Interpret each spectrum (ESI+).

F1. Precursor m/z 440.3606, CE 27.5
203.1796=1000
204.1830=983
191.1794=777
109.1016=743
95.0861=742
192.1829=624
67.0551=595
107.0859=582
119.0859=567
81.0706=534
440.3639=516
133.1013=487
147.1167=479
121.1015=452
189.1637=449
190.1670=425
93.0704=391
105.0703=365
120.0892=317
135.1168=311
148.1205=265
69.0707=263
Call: By mass alone: 147.1167 C11H15+, 135.1168 C10H15+, 133.1013 C10H13+, 121.1015 C9H13+, 119.0859 C9H11+, 109.1016 C8H13+, 107.0859 C8H11+, 105.0703 C8H9+, 95.0861 C7H11+, 93.0704 C7H9+. No formula scored well. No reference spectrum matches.

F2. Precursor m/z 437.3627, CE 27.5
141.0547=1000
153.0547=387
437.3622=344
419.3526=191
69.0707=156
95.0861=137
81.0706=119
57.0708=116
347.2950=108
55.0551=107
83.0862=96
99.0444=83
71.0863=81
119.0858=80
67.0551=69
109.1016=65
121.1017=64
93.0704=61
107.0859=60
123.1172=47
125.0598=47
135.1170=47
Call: Ion C27H49O4+, likely [M+H]+ of C27H48O4; structure open.
Peak assignments: 55.0551 = C4H7+ | 57.0708 = C4H9+ | 67.0551 = C5H7+ | 69.0707 = C5H9+ | 71.0863 = C5H11+ | 81.0706 = C6H9+ | 83.0862 = C6H11+ | 93.0704 = C7H9+ | 95.0861 = C7H11+ | 99.0444 = C5H7O2+ | 107.0859 = C8H11+ | 109.1016 = C8H13+ | 119.0858 = C9H11+ | 121.1017 = C9H13+ | 123.1172 = C9H15+ | 125.0598 = C7H9O2+ | 135.1170 = C10H15+ | 141.0547 = C7H9O3+ | 153.0547 = C8H9O3+ | 347.2950 = C23H39O2+ (C4H10O2 lost) | 419.3526 = C27H47O3+ (H2O lost) | 437.3622 = C27H49O4+ precursor

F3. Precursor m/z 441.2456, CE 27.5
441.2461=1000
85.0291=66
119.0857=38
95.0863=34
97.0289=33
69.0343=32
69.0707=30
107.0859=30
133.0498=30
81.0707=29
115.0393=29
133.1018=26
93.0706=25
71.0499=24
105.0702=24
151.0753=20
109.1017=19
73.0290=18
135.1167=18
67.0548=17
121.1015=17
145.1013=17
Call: By mass alone: 145.1013 C11H13+, 135.1167 C10H15+, 133.1018 C10H13+, 133.0498 C5H9O4+, 121.1015 C9H13+, 119.0857 C9H11+, 115.0393 C5H7O3+, 109.1017 C8H13+, 107.0859 C8H11+, 105.0702 C8H9+, 97.0289 C5H5O2+, 85.0291 C4H5O2+, 73.0290 C3H5O2+, 67.0548 C5H7+. No formula scored well. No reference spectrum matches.

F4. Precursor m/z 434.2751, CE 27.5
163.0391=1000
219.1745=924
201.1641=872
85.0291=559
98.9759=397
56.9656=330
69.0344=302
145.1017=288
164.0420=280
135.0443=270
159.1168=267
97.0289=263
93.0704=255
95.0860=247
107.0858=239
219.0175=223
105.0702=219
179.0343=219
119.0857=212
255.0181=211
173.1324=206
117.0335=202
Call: By mass alone: 173.1324 C13H17+, 159.1168 C12H15+, 145.1017 C11H13+, 119.0857 C9H11+, 107.0858 C8H11+, 105.0702 C8H9+, 97.0289 C5H5O2+, 95.0860 C7H11+, 93.0704 C7H9+, 85.0291 C4H5O2+. No formula scored well. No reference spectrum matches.

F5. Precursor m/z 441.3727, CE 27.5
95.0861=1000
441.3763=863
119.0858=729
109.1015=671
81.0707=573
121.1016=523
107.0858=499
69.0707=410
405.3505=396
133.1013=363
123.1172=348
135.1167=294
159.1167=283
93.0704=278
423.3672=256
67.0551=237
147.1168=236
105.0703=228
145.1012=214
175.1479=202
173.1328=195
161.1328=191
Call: Ion C30H49O2+, likely [M+H]+ of C30H48O2; structure open.
Ranked candidates for C30H48O2 [M+H]+: allobetulone, CC1(C)CCC23CCC4(C)C(CCC5C6(C)CCC(=O)C(C)(C)C6CCC54C)C2C1OC3, p=8% | Canophyllal, CC1C(=O)CCC2C1(C)CCC1C2(C)CCC2(C)C3CC(C)(C)CCC3(C=O)CCC12C, p=6% | something else, p=86%
Peak assignments: 67.0551 = C5H7+ | 69.0707 = C5H9+ | 81.0707 = C6H9+ | 93.0704 = C7H9+ | 95.0861 = C7H11+ | 105.0703 = C8H9+ | 107.0858 = C8H11+ | 109.1015 = C8H13+ | 119.0858 = C9H11+ | 121.1016 = C9H13+ | 123.1172 = C9H15+ | 133.1013 = C10H13+ | 135.1167 = C10H15+ | 145.1012 = C11H13+ | 147.1168 = C11H15+ | 159.1167 = C12H15+ | 161.1328 = C12H17+ | 173.1328 = C13H17+ | 175.1479 = C13H19+ | 441.3763 = C30H49O2+ precursor

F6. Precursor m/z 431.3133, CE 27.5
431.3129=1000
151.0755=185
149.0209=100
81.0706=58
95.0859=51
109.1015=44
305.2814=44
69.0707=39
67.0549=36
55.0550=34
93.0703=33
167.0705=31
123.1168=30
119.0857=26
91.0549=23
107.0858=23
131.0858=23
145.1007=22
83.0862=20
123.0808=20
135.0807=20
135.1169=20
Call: By mass alone: 135.1169 C10H15+, 135.0807 C9H11O+, 131.0858 C10H11+, 123.1168 C9H15+, 123.0808 C8H11O+, 119.0857 C9H11+, 109.1015 C8H13+, 107.0858 C8H11+, 95.0859 C7H11+, 93.0703 C7H9+, 91.0549 C7H7+, 83.0862 C6H11+. No formula scored well. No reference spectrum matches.

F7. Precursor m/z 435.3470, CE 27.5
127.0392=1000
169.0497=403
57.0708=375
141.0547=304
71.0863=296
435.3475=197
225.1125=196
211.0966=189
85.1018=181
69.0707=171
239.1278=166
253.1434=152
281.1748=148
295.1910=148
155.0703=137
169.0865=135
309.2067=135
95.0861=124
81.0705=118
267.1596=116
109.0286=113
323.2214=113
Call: Ion C27H47O4+, likely [M+H]+ of C27H46O4; structure open.
Ranked candidates for C27H46O4 [M+H]+: 2-hydroxy-3-icosyl-5-methoxycyclohexa-2,5-diene-1,4-dione, CCCCCCCCCCCCCCCCCCCCC1=C(O)C(=O)C=C(OC)C1=O, p=8% | CCCCCCCCCCCCCCCCCCCCC1=C(O)C(=O)C(C)=C(O)C1=O (in silico), p=5% | something else, p=87%
Peak assignments: 57.0708 = C4H9+ | 69.0707 = C5H9+ | 71.0863 = C5H11+ | 81.0705 = C6H9+ | 85.1018 = C6H13+ | 95.0861 = C7H11+ | 109.0286 = C6H5O2+ | 127.0392 = C6H7O3+ | 141.0547 = C7H9O3+ | 155.0703 = C8H11O3+ | 169.0497 = C8H9O4+ | 169.0865 = C9H13O3+ | 211.0966 = C11H15O4+ | 225.1125 = C12H17O4+ | 239.1278 = C13H19O4+ | 253.1434 = C14H21O4+ | 267.1596 = C15H23O4+ | 281.1748 = C16H25O4+ | 295.1910 = C17H27O4+ | 309.2067 = C18H29O4+ | 323.2214 = C19H31O4+ | 435.3475 = C27H47O4+ precursor

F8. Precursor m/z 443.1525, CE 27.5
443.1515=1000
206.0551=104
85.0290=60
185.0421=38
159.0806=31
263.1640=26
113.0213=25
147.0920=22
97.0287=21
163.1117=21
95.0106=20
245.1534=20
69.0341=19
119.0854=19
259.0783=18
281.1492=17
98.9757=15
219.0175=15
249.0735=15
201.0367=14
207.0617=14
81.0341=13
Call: By mass alone: 163.1117 C11H15O+, 147.0920 C9H11N2+, 119.0854 C9H11+, 97.0287 C5H5O2+, 85.0290 C4H5O2+, 81.0341 C5H5O+, 69.0341 C4H5O+. Formula candidates: C16H23N6O9+ (score 0.17, explains 88%). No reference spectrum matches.

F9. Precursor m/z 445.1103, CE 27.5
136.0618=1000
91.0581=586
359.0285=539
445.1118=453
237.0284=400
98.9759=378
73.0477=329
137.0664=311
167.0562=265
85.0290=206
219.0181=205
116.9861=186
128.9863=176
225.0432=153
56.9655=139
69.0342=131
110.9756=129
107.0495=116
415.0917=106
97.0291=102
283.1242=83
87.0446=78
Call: By mass alone: 167.0562 C6H7N4O2+, 136.0618 C5H6N5+, 107.0495 C7H7O+, 97.0291 C5H5O2+, 87.0446 C4H7O2+, 85.0290 C4H5O2+. Possible markers: 136.0618 (protonated adenine). No formula scored well. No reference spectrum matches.

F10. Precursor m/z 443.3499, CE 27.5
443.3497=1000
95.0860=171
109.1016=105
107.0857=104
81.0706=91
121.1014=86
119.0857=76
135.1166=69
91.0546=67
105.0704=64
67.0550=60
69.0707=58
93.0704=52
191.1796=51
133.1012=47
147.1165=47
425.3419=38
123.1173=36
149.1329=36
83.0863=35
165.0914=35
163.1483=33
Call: By mass alone: 165.0914 C10H13O2+, 163.1483 C12H19+, 149.1329 C11H17+, 133.1012 C10H13+, 123.1173 C9H15+, 121.1014 C9H13+, 119.0857 C9H11+, 109.1016 C8H13+, 107.0857 C8H11+, 105.0704 C8H9+, 95.0860 C7H11+, 93.0704 C7H9+, 91.0546 C7H7+. Possible markers: 91.0546 (benzyl or tropylium). No formula scored well. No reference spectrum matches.

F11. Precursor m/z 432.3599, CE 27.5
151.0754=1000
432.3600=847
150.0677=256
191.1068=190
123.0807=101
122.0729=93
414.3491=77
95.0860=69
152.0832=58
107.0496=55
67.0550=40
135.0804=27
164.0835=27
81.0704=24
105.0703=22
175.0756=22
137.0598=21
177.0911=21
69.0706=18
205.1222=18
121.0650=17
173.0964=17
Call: By mass alone: 123.0807 C8H11O+, 107.0496 C7H7O+, 95.0860 C7H11+. Formula candidates: C24H51NO3P+ (score 0.27, explains 88%). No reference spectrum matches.

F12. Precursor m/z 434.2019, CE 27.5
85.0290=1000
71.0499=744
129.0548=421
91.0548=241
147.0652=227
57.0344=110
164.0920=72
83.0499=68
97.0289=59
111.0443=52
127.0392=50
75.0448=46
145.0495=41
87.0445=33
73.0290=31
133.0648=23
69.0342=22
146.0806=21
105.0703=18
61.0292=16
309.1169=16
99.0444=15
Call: [M+NH4]+ of C19H28O10; a weak lead is CC1OC(OC2C(OCc3ccccc3)OC(CO)C(O)C2O)C(O)C(O)C1O or something close to it. Class: Organooxygen compounds.
Ranked candidates for C19H28O10 [M+NH4]+: hydrangeifolin I, CC1OC(OCC2OC(OCc3ccccc3)C(O)C(O)C2O)C(O)C(O)C1O, p=15% | CC1OC(OC2C(OCc3ccccc3)OC(CO)C(O)C2O)C(O)C(O)C1O, p=12% | something else, p=73%
Peak assignments: 57.0344 = C3H5O+ | 71.0499 = C4H7O+ | 75.0448 = C3H7O2+ | 83.0499 = C5H7O+ | 85.0290 = C4H5O2+ | 91.0548 = C7H7+ | 97.0289 = C5H5O2+ | 111.0443 = C6H7O2+ | 127.0392 = C6H7O3+ | 129.0548 = C6H9O3+ | 145.0495 = C6H9O4+ | 147.0652 = C6H11O4+ | 164.0920 = C6H14NO4+

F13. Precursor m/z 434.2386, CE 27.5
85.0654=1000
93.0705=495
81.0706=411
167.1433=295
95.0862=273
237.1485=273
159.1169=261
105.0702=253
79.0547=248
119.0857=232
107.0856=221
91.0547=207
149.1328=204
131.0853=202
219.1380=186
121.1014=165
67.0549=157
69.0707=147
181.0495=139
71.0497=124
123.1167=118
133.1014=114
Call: Ion formula probably C20H36NO9+.
Peak assignments: 67.0549 = C5H7+ | 69.0707 = C5H9+ | 71.0497 = C4H7O+ | 79.0547 = C6H7+ | 81.0706 = C6H9+ | 85.0654 = C5H9O+ | 91.0547 = C7H7+ | 93.0705 = C7H9+ | 95.0862 = C7H11+ | 105.0702 = C8H9+ | 107.0856 = C8H11+ | 119.0857 = C9H11+ | 121.1014 = C9H13+ | 123.1167 = C9H15+ | 131.0853 = C10H11+ | 133.1014 = C10H13+ | 149.1328 = C11H17+ | 159.1169 = C12H15+ | 167.1433 = C11H19O+ | 181.0495 = C9H9O4+ | 219.1380 = C14H19O2+ | 237.1485 = C14H21O3+

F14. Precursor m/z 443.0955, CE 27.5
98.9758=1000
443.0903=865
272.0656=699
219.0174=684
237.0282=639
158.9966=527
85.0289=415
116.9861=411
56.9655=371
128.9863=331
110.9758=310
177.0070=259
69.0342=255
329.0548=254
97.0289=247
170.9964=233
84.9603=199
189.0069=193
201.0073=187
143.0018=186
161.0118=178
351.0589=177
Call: By mass alone: 97.0289 C5H5O2+, 85.0289 C4H5O2+. No formula scored well. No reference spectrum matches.

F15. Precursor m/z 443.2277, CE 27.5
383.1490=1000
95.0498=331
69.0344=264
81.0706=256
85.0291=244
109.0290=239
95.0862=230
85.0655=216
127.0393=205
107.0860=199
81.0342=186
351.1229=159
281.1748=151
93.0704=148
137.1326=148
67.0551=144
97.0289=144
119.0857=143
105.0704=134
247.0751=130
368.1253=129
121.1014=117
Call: Ion formula probably C22H35O9+.
Peak assignments: 67.0551 = C5H7+ | 69.0344 = C4H5O+ | 81.0342 = C5H5O+ | 81.0706 = C6H9+ | 85.0291 = C4H5O2+ | 85.0655 = C5H9O+ | 93.0704 = C7H9+ | 95.0498 = C6H7O+ | 95.0862 = C7H11+ | 97.0289 = C5H5O2+ | 105.0704 = C8H9+ | 107.0860 = C8H11+ | 109.0290 = C6H5O2+ | 119.0857 = C9H11+ | 121.1014 = C9H13+ | 127.0393 = C6H7O3+ | 137.1326 = C10H17+ | 281.1748 = C16H25O4+

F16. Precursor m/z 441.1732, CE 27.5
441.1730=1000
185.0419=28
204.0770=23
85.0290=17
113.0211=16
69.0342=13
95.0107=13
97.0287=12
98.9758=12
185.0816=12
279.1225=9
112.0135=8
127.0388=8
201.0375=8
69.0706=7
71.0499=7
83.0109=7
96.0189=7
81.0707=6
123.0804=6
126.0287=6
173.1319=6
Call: Ion formula probably C19H30NaO10+.
Peak assignments: 69.0342 = C4H5O+ | 69.0706 = C5H9+ | 71.0499 = C4H7O+ | 81.0707 = C6H9+ | 83.0109 = C2H4NaO2+ | 85.0290 = C4H5O2+ | 95.0107 = C3H4NaO2+ | 97.0287 = C5H5O2+ | 113.0211 = C3H6NaO3+ | 123.0804 = C8H11O+ | 127.0388 = C6H7O3+ | 173.1319 = C13H17+ | 185.0419 = C6H10NaO5+ | 185.0816 = C9H13O4+ | 201.0375 = C6H10NaO6+ | 204.0770 = C10H13NaO3+• | 279.1225 = C15H19O5+ | 441.1730 = C19H30NaO10+ precursor

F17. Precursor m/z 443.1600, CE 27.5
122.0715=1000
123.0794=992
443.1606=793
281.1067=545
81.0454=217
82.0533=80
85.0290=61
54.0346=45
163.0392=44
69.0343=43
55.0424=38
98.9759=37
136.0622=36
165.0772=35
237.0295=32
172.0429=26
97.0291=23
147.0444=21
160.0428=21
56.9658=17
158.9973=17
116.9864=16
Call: Ion formula probably C18H27N4O7S+.
Ranked candidates for C18H26N4O7S [M+H]+: Cc1ncc(Cn2c(C)c(CCOC3OC(CO)C(O)C(O)C3O)sc2=O)c(N)n1 (in silico), p=17% | something else, p=83%
Peak assignments: 54.0346 = C3H4N+ | 69.0343 = C4H5O+ | 81.0454 = C4H5N2+ | 85.0290 = C4H5O2+ | 122.0715 = C6H8N3+ | 123.0794 = C6H9N3+• | 163.0392 = C9H7O3+ | 281.1067 = C12H17N4O2S+ | 443.1606 = C18H27N4O7S+ precursor

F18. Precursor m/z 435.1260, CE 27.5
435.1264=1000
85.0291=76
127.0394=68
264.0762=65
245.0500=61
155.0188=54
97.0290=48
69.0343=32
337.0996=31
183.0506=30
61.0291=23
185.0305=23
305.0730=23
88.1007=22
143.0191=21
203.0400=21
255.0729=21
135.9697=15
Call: By mass alone: 127.0394 C6H7O3+, 97.0290 C5H5O2+. No formula scored well. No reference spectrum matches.

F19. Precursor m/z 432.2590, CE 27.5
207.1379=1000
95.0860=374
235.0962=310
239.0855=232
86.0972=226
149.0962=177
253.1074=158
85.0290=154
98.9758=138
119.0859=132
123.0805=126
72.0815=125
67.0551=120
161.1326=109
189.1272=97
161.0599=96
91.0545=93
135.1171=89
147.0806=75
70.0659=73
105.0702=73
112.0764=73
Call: By mass alone: 161.1326 C12H17+, 149.0962 C10H13O+, 135.1171 C10H15+, 123.0805 C8H11O+, 119.0859 C9H11+, 105.0702 C8H9+, 95.0860 C7H11+, 91.0545 C7H7+, 85.0290 C4H5O2+. No formula scored well. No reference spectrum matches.

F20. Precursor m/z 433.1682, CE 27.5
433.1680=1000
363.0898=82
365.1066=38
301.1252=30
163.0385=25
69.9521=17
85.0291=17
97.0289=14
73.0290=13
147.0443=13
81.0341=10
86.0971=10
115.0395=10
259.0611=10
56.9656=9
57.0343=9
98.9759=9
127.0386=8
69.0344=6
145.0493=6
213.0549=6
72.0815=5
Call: Precursor loses C5H8 to 365.1066. By mass alone: 115.0395 C5H7O3+, 97.0289 C5H5O2+, 86.0971 C5H12N+, 85.0291 C4H5O2+, 81.0341 C5H5O+, 73.0290 C3H5O2+. No formula scored well. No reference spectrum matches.

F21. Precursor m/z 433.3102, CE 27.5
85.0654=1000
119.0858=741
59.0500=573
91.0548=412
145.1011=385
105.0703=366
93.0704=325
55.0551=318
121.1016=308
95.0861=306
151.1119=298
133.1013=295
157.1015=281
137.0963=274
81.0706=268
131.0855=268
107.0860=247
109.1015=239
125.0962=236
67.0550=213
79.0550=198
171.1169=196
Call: Ion formula probably C30H41O2+. Class: Prenol lipids.
Ranked candidates for C30H42O3 [M+H-H2O]+: CC(C=CC=C(C)C=CC1=C(C)CC(O)CC1(C)C)=CC=CC=C(C)C=CC(=O)C(C)(C)O, p=6% | CC(C=CC=C(C)C=CC12OC1(C)CC(O)CC2(C)C)=CC=CC=C(C)C=CC=C(C)CO (in silico), p=5% | something else, p=89%
Peak assignments: 55.0551 = C4H7+ | 59.0500 = C3H7O+ | 67.0550 = C5H7+ | 79.0550 = C6H7+ | 81.0706 = C6H9+ | 85.0654 = C5H9O+ | 91.0548 = C7H7+ | 93.0704 = C7H9+ | 95.0861 = C7H11+ | 105.0703 = C8H9+ | 107.0860 = C8H11+ | 109.1015 = C8H13+ | 119.0858 = C9H11+ | 121.1016 = C9H13+ | 125.0962 = C8H13O+ | 131.0855 = C10H11+ | 133.1013 = C10H13+ | 137.0963 = C9H13O+ | 145.1011 = C11H13+ | 151.1119 = C10H15O+ | 157.1015 = C12H13+ | 171.1169 = C13H15+

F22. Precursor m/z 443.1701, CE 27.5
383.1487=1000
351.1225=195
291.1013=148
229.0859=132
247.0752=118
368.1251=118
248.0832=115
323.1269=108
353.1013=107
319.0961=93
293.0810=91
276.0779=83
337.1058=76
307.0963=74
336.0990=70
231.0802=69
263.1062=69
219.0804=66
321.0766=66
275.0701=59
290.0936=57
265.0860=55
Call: Ion C24H27O8+, likely [M+H]+ of C24H26O8; structure open.
Peak assignments: 219.0804 = C16H11O+ | 229.0859 = C14H13O3+ | 231.0802 = C17H11O+ | 247.0752 = C17H11O2+ | 248.0832 = C17H12O2+• | 265.0860 = C17H13O3+ | 291.1013 = C19H15O3+ | 293.0810 = C18H13O4+ | 307.0963 = C19H15O4+ | 351.1225 = C21H19O5+ (C3H8O3 lost) | 383.1487 = C22H23O6+ (C2H4O2 lost)

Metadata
Study organism: Ilex latifolia
Mass spectrometer: Q Exactive
Data set: Reference metabolome of Ilex latifolia, several tissues, redundant spectra removed
